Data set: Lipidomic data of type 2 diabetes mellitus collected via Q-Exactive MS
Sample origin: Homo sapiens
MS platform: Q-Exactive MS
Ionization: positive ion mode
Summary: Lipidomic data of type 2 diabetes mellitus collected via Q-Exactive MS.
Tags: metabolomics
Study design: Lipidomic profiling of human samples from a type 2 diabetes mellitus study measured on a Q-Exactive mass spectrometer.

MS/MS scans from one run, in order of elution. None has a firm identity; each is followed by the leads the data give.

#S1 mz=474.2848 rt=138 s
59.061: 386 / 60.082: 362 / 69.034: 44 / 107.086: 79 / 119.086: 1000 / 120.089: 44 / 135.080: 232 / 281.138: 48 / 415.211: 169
Small ions: 135.080 C9H11O+, 119.086 C9H11+, 107.086 C8H11+.

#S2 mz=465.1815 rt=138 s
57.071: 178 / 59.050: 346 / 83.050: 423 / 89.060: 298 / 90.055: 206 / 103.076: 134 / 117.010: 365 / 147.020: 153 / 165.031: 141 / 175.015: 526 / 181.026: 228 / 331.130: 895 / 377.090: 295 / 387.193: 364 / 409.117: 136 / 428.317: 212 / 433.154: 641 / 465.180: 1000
Small ions: 103.076 C5H11O2+, 90.055 C3H8NO2+, 89.060 C4H9O2+, 83.050 C5H7O+. Commonly read as 89.060 (polyethylene glycol unit), though other structures fit.

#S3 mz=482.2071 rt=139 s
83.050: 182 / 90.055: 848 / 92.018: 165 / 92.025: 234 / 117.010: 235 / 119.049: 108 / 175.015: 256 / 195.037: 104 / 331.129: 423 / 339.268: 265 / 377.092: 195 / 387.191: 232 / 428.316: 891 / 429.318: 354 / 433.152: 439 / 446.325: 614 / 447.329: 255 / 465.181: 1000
Tentative composition C20H38NO8P2+. This scan alone may not settle the call.

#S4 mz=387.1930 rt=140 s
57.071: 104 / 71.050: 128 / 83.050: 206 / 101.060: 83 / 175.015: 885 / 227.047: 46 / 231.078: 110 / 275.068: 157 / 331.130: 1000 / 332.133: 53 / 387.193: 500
Tentative composition C21H27N2O5+. (p = 0.75).
Peaks:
57.071 C4H9+
71.050 C4H7O+
83.050 C5H7O+
101.060 C5H9O2+
227.047 C12H7N2O3+
231.078 C12H11N2O3+
275.068 C13H11N2O5+
331.130 C17H19N2O5+
387.193 C21H27N2O5+ (precursor)

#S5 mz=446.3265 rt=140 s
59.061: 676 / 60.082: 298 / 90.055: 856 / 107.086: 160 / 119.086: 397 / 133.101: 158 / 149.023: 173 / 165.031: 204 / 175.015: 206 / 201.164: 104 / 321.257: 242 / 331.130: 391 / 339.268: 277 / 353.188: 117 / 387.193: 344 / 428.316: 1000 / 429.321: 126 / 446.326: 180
Ion formula C27H44NO4+; adduct and structure open.

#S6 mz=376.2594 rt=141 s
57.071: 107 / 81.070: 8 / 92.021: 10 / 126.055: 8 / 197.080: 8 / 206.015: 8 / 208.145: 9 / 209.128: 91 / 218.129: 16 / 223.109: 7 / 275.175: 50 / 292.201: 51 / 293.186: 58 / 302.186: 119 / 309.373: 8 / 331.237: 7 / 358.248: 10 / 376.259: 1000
Ion formula C21H34N3O3+; adduct and structure open.

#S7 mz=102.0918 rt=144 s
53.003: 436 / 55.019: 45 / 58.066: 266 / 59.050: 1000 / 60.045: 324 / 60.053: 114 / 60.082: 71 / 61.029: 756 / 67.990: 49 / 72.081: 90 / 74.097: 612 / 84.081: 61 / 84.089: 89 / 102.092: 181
Tentative composition C5H12NO+. (p = 0.90).
Peaks:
55.019 C3H3O+
58.066 C3H8N+
59.050 C3H7O+
60.045 C2H6NO+
60.082 C3H10N+
72.081 C4H10N+
74.097 C4H12N+
84.081 C5H10N+
102.092 C5H12NO+ (precursor)

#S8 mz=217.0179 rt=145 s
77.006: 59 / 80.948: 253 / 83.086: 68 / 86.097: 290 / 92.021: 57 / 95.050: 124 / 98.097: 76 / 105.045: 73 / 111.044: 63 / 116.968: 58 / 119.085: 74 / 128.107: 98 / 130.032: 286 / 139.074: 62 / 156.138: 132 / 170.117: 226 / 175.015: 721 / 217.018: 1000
Small ions: 111.044 C6H7O2+, 105.045 C6H5N2+, 95.050 C6H7O+.

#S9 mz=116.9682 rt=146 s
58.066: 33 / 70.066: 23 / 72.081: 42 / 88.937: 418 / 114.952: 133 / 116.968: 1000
Likely inorganic or metal-containing ion. (p = 0.80)

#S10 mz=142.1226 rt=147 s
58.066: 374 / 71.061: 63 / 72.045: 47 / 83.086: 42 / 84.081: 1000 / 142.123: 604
Ion C8H16NO+, likely [M+H]+ of C8H15NO; structure open. (p = 0.72).
Peaks:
58.066 C3H8N+
72.045 C3H6NO+
83.086 C6H11+
84.081 C5H10N+
142.123 C8H16NO+ (precursor)

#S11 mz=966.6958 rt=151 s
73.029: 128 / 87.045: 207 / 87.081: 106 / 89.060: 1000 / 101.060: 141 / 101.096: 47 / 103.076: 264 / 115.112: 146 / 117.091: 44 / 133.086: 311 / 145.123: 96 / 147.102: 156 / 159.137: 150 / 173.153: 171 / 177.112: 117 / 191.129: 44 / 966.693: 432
Small ions: 147.102 C7H15O3+, 145.123 C8H17O2+, 133.086 C6H13O3+, 115.112 C7H15O+, 103.076 C5H11O2+, 101.060 C5H9O2+, 89.060 C4H9O2+, 87.081 C5H11O+, 87.045 C4H7O2+, 73.029 C3H5O2+. Commonly read as 133.086 (polyethylene glycol unit), 89.060 (polyethylene glycol unit), though other structures fit.

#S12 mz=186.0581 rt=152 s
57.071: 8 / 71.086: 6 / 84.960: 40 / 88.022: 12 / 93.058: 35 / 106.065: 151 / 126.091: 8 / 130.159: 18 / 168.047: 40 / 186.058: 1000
Tentative composition C8H12NO2S+. (p = 0.62).
Peaks:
57.071 C4H9+
71.086 C5H11+
88.022 C3H6NS+
93.058 C6H7N+•
106.065 C7H8N+
126.091 C7H12NO+
168.047 C8H10NOS+
186.058 C8H12NO2S+ (precursor)

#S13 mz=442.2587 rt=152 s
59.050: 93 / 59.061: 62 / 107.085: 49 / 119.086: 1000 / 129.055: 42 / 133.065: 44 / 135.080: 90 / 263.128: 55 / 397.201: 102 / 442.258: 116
Tentative composition C26H36NO5+. This ion alone may not settle the call. (p = 0.83).
Peaks:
59.050 C3H7O+
107.085 C8H11+
119.086 C9H11+
129.055 C6H9O3+
133.065 C9H9O+
135.080 C9H11O+
263.128 C15H19O4+
397.201 C24H29O5+
442.258 C26H36NO5+ (precursor)

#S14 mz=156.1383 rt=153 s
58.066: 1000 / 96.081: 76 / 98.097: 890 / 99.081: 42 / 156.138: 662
Tentatively Triacetonamine, CC1(C)CC(=O)CC(C)(C)N1 (C9H17NO, [M+H]+). (p = 0.66).
Possible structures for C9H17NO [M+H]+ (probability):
Triacetonamine, CC1(C)CC(=O)CC(C)(C)N1: 0.66
none of these: 0.34
Peaks:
58.066 C3H8N+
96.081 C6H10N+
98.097 C6H12N+
99.081 C6H11O+
156.138 C9H18NO+ (precursor)

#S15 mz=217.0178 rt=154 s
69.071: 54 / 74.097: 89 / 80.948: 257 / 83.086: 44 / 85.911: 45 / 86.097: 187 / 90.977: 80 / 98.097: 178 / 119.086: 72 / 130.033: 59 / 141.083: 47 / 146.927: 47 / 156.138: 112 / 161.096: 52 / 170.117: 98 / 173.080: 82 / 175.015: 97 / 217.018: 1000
Unknown.

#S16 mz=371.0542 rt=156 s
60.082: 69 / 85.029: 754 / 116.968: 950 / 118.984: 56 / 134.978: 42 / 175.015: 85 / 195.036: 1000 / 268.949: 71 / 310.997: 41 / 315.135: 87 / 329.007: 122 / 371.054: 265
Likely metal adduct ion. This scan alone may not settle the call. (p = 0.76)

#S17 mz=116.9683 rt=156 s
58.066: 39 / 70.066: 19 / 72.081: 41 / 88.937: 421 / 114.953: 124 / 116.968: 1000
Likely inorganic or metal-containing ion. (p = 0.80)

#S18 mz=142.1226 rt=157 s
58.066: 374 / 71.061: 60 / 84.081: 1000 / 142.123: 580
Ion C8H16NO+, likely [M+H]+ of C8H15NO; structure open. (p = 0.72).
Peaks:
58.066 C3H8N+
84.081 C5H10N+
142.123 C8H16NO+ (precursor)

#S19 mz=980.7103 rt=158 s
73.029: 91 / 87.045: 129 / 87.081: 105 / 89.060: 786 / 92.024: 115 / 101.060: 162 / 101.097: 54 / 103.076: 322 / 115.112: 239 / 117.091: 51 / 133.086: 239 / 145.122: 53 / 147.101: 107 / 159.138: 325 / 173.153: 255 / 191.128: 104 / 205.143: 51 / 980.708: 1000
Small ions: 117.091 C6H13O2+, 115.112 C7H15O+, 103.076 C5H11O2+, 101.097 C6H13O+, 101.060 C5H9O2+, 89.060 C4H9O2+, 87.081 C5H11O+, 87.045 C4H7O2+, 73.029 C3H5O2+. Commonly read as 89.060 (polyethylene glycol unit), though other structures fit.

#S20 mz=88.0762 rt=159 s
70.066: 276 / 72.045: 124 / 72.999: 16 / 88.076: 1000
Ion C4H10NO+, likely [M+H]+ of C4H9NO; structure open. (p = 0.83).
Peaks:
70.066 C4H8N+
72.045 C3H6NO+
88.076 C4H10NO+ (precursor)

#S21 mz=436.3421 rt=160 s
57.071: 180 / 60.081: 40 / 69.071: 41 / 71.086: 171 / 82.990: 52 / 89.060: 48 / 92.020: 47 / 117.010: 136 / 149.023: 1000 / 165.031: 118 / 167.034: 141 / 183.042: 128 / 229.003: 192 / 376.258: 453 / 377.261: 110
Ion C26H46NO4+, likely [M+NH4]+ of C26H42O4; structure open. Likely class: Benzene and substituted derivatives. (p = 0.90).
Peaks:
57.071 C4H9+
69.071 C5H9+
71.086 C5H11+
149.023 C8H5O3+
167.034 C8H7O4+

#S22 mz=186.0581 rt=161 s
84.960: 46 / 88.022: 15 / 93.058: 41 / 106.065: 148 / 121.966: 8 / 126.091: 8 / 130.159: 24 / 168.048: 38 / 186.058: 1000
Tentative composition C8H12NO2S+. (p = 0.62).
Peaks:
88.022 C3H6NS+
93.058 C6H7N+•
106.065 C7H8N+
126.091 C7H12NO+
168.048 C8H10NOS+
186.058 C8H12NO2S+ (precursor)

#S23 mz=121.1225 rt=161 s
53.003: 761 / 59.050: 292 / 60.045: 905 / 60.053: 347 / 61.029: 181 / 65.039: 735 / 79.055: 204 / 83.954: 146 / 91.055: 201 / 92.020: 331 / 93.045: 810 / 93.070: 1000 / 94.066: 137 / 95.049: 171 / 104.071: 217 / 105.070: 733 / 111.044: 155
No annotation.

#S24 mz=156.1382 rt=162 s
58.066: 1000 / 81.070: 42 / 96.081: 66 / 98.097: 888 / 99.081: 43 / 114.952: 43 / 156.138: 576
Tentatively Triacetonamine, CC1(C)CC(=O)CC(C)(C)N1 (C9H17NO, [M+H]+). (p = 0.66).
Possible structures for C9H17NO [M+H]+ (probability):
Triacetonamine, CC1(C)CC(=O)CC(C)(C)N1: 0.66
none of these: 0.34
Peaks:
58.066 C3H8N+
81.070 C6H9+
96.081 C6H10N+
98.097 C6H12N+
99.081 C6H11O+
156.138 C9H18NO+ (precursor)

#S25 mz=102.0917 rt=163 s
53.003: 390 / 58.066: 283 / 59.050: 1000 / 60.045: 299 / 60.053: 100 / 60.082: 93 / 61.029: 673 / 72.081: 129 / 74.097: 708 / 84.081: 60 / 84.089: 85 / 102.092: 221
Tentative composition C5H12NO+. (p = 0.90).
Peaks:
58.066 C3H8N+
59.050 C3H7O+
60.045 C2H6NO+
60.082 C3H10N+
72.081 C4H10N+
74.097 C4H12N+
84.081 C5H10N+
102.092 C5H12NO+ (precursor)
